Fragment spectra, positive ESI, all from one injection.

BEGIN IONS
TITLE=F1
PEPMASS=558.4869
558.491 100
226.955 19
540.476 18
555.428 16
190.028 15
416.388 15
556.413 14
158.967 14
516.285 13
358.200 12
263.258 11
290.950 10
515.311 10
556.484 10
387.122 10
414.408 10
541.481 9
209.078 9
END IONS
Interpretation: Best ion formula, uncertain: C36H64NO3+. This scan alone may not settle the call. Elutes at 10.2 min.

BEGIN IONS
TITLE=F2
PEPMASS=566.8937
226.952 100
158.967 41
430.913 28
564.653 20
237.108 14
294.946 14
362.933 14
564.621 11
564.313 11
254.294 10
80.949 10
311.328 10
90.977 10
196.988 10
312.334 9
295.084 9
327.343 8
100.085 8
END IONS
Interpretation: Likely inorganic or metal-containing ion. This scan alone may not settle the call. Confidence 0.69. Elutes at 10.3 min.

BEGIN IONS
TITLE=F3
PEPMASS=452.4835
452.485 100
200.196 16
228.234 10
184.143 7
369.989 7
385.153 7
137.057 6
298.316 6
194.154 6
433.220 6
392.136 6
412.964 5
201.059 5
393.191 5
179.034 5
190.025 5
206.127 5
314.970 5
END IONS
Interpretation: Best ion formula, uncertain: C30H62NO+. This scan alone may not settle the call. Elutes at 10.4 min.

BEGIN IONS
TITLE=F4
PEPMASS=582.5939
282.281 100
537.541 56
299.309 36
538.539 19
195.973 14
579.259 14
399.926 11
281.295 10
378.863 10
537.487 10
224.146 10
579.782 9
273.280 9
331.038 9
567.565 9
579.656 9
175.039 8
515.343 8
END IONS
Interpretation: Tentatively N-[2-(hexadecanoylamino)ethyl]octadecanamide, CCCCCCCCCCCCCCCCCC(=O)NCCNC(=O)CCCCCCCCCCCCCCC or a related isomer (C36H72N2O2, [M+NH4]+). This scan alone may not settle the call. Confidence 0.69. Elutes at 10.4 min.
Structure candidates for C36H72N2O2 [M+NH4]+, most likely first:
N-[2-(hexadecanoylamino)ethyl]octadecanamide, CCCCCCCCCCCCCCCCCC(=O)NCCNC(=O)CCCCCCCCCCCCCCC 0.69
other 0.31
Fragment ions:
537.541 C34H69N2O2+
299.309 C18H39N2O+
282.281 C18H36NO+
281.295 C18H37N2+
273.280 C17H37O2+

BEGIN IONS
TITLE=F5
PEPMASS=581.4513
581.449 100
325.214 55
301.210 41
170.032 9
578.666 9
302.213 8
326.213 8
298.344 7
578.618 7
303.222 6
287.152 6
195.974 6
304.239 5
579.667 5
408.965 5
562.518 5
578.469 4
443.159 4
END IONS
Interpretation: Best ion formula, uncertain: C36H62NaO4+. This scan alone may not settle the call. Elutes at 10.1 min.

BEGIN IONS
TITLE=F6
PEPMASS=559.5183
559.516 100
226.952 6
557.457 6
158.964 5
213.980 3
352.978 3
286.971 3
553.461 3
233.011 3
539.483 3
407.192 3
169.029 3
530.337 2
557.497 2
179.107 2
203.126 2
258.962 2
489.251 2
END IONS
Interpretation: Best ion formula, uncertain: C34H68N2NaO2+. This ion alone may not settle the call. Elutes at 10.3 min.

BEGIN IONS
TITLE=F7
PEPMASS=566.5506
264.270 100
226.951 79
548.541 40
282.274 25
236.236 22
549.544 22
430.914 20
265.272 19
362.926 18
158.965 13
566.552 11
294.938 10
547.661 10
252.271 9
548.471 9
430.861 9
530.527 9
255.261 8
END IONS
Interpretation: Probably Cer 36:1;O2, C36H71NO3, as [M+H]+. Confidence 0.78. Elutes at 10.4 min.
Fragment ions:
566.552 C36H72NO3+ precursor
548.541 C36H70NO2+
530.527 C36H68NO+
264.270 C18H34N+
252.271 C17H34N+
236.236 C16H30N+

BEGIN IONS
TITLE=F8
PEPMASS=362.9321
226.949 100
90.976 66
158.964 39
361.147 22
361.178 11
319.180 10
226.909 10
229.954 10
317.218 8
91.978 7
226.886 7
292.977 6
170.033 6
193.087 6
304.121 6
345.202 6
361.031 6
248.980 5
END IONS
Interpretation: Likely inorganic or metal-containing ion. This scan alone may not settle the call. Confidence 0.59. Elutes at 10.3 min.

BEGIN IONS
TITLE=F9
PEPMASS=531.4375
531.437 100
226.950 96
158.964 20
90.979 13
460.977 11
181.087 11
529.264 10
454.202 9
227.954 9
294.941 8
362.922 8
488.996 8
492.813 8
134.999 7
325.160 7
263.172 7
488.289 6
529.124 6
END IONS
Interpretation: Best ion formula, uncertain: C32H60NaO4+. This ion alone may not settle the call. Elutes at 10.1 min.

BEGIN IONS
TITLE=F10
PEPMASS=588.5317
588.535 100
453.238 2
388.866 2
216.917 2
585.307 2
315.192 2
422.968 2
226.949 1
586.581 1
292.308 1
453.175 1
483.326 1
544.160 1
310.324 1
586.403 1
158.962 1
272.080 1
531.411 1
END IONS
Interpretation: Best ion formula, uncertain: C38H70NO3+. This scan alone may not settle the call. Elutes at 10.5 min.

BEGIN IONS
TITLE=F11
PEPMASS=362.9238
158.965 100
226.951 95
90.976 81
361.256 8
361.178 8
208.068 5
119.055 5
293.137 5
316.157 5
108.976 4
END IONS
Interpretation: Likely inorganic or metal-containing ion. Confidence 0.80. Elutes at 10.4 min.

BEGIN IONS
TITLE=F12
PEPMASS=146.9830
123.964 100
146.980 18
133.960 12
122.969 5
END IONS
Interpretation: Likely inorganic or metal-containing ion. Confidence 0.80. Elutes at 10.3 min.

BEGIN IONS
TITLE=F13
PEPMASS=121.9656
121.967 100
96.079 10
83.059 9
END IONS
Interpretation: Likely inorganic or metal-containing ion. This scan alone may not settle the call. Confidence 0.72. Elutes at 10.2 min.

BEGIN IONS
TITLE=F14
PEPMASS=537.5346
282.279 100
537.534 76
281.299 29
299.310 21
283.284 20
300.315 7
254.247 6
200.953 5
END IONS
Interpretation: Ion C34H69N2O2+, likely [M+H]+ of C34H68N2O2; structure open. This scan alone may not settle the call. Confidence 0.76. Elutes at 10.4 min.
Structure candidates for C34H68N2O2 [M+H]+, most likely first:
N-[2-(hexadecanoylamino)ethyl]hexadecanamide, CCCCCCCCCCCCCCCC(=O)NCCNC(=O)CCCCCCCCCCCCCCC 0.31
2-hexyl-N-[2-(2-hexyldecanoylamino)ethyl]decanamide, CCCCCCCCC(CCCCCC)C(=O)NCCNC(=O)C(CCCCCC)CCCCCCCC 0.04
other 0.65
Fragment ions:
537.534 C34H69N2O2+ precursor
282.279 C18H36NO+
254.247 C16H32NO+

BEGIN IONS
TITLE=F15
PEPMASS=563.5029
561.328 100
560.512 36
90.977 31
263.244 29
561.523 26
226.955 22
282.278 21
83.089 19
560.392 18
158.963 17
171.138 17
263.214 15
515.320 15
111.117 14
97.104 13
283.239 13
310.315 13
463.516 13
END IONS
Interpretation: Best ion formula, uncertain: C36H67O4+. This scan alone may not settle the call. Some main peaks are unassigned, so the spectrum may be mixed. Elutes at 10.1 min.

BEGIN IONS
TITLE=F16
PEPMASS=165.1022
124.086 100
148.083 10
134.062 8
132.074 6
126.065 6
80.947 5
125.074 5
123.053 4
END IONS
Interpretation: Best ion formula, uncertain: C9H13N2O+. This ion alone may not settle the call. Some main peaks are unassigned, so the spectrum may be mixed. Elutes at 10.3 min.

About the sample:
Sample origin: Homo sapiens
Instrument: impact
Material: feces
Extract: ethanol-water (9:1)
Time: day 24
Clinical group: healthy
Method: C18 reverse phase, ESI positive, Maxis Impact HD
Project: Malawi Legume Study
Keywords: Stool, metabolomics
